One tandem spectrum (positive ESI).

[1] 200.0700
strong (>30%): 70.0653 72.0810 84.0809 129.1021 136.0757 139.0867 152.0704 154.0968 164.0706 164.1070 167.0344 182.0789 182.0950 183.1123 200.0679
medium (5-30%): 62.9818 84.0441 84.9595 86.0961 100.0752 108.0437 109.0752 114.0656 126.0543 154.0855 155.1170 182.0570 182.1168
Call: Ion formula probably C12H10NO2+. RT 0.3 min.

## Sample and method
Organism: Mus musculus
Instrument: Q Exactive
Preparation in this study: Fecal pellets extracted in 50% methanol with bead homogenization, dried and resuspended in 50% methanol with sulfadimethoxine. Injected 5 uL on a C18 Kinetex column, water/acetonitrile with formic acid, Q Exactive positive mode DDA.
Method: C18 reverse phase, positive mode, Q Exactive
Time: day 48
Setting: normal light:dark cycle
Latitude and longitude as deposited: 40.10 N, 107.25 W
Material: feces
Strain: C57BL/6N
Treatment: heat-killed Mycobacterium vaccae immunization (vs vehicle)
Social defeat: SHC
Data set: ONR Primary - Stool
MassIVE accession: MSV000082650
